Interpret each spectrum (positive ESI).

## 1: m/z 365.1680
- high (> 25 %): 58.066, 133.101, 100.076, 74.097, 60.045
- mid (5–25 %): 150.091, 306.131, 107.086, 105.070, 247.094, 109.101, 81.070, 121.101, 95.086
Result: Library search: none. No formula scored well. By mass alone: 150.091 C9H12NO+, 109.101 C8H13+, 107.086 C8H11+, 105.070 C8H9+, 100.076 C5H10NO+, 95.086 C7H11+, 81.070 C6H9+. RT 4.9 min.

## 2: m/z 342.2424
- high (> 25 %): 342.243 [C22H32NO2+ (precursor)], 173.133, 159.117, 285.185 [C19H25O2+ loss of C3H7N], 185.133, 74.097 [C4H12N+]
- mid (5–25 %): 255.211 [C19H27+ loss of C3H5NO2], 60.045 [C2H6NO+], 239.179 [C18H23+], 131.086, 286.188, 157.101, 117.070 [C9H9+], 174.136
Result: C22H32NO2+; most likely C22H31NO2 as [M+H]+. No structure assigned. Likely class: Prenol lipids. RT 4.9 min.
Structure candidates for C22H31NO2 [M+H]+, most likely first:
  CC(=O)NC(=O)C1(C)CCCC2(C)c3ccc(C(C)C)cc3CCC12 (in silico): 0.12
  something else: 0.88

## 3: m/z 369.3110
- high (> 25 %): 74.097 [C4H12N+], 294.242 [C18H32NO2+ loss of C3H9NO]
- mid (5–25 %): 219.174, 253.195, 310.216, 57.071 [C4H9+], 292.229, 60.045 [C2H6NO+], 109.101 [C8H13+], 251.179, 267.174, 171.117, 75.100
- low (≤ 5 %): 107.086 [C8H11+]
Result: Best ion formula, uncertain: C21H41N2O3+. This ion alone may not settle the call. RT 5.0 min.

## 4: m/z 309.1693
- high (> 25 %): 275.164, 294.243, 122.109, 251.179, 229.159 [C16H21O+ loss of CH4O4], 74.097
- mid (5–25 %): 107.086 [C8H11+], 276.168, 268.205, 246.161 [C16H22O2+•], 60.045, 95.086 [C7H11+], 145.101, 171.117
Result: Best ion formula, uncertain: C17H25O5+. RT 5.0 min.

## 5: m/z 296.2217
- high (> 25 %): 253.195, 217.159 [C15H21O+ loss of C2H9NO2], 211.148 [C16H19+ loss of CH11NO3], 145.101, 219.174 [C15H23O+ loss of C2H7NO2], 159.117, 109.101 [C8H13+], 131.086, 121.101, 197.132 [C15H17+ loss of C2H13NO3], 155.085 [C12H11+], 107.086 [C8H11+], 199.148 [C15H19+ loss of C2H11NO3]
- mid (5–25 %): 133.101
Result: Ion formula C17H30NO3+; adduct and structure open. This ion alone may not settle the call. RT 5.0 min.

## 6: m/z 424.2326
- high (> 25 %): 74.097, 268.169, 366.203 [C20H30O6+•]
- mid (5–25 %): 154.123 [C9H16NO+], 267.174 [C19H23O+], 254.154, 107.086 [C8H11+], 133.101, 310.215 [C18H30O4+•], 225.128 [C16H17O+], 296.200, 60.045, 95.086 [C7H11+], 348.181 [C19H26NO5+ loss of C3H8O2]
Result: Best ion formula, uncertain: C22H34NO7+. RT 5.0 min.

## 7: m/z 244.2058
- high (> 25 %): 244.206 [C17H26N+ (precursor)]
- mid (5–25 %): 202.159 [C14H20N+ loss of C3H6], 145.101, 185.133, 60.045, 159.117, 119.086 [C9H11+], 187.149 [C14H19+ loss of C3H7N], 95.086 [C7H11+], 109.101 [C8H13+], 81.070 [C6H9+], 199.148 [C15H19+ loss of C2H7N], 107.086 [C8H11+]
- low (≤ 5 %): 105.070 [C8H9+]
Result: Best ion formula, uncertain: C17H26N+. RT 5.0 min.
Structure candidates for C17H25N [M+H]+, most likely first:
  CC(C=CC1=C(C)C=CCC1(C)C)=CC=CCN: 0.05
  CC(C=CC1=CCCCC1)=CC=CC(C)=CCN: 0.05
  something else: 0.90

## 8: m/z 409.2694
- high (> 25 %): 74.097 [C4H12N+], 332.222 [C20H30NO3+ loss of C2H7NO2], 97.065 [C6H9O+], 154.123 [C9H16NO+], 290.211 [C18H28NO2+], 60.045 [C2H6NO+], 172.133 [C9H18NO2+], 58.066 [C3H8N+]
- mid (5–25 %): 81.070 [C6H9+], 109.102 [C8H13+], 107.086 [C8H11+], 95.086 [C7H11+], 133.101, 121.101
Result: Best ion formula, uncertain: C22H37N2O5+. This ion alone may not settle the call. RT 5.0 min.

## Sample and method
Source given for the study: environmental samples
Mass spectrometer: Q Exactive HF
Preparation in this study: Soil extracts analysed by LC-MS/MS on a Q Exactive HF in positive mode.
Method: positive mode LC-MS/MS, Q Exactive HF
Material: forest soil
Setting: forest
Data set: Tuebingen Forest Soil Meta-Metabolome
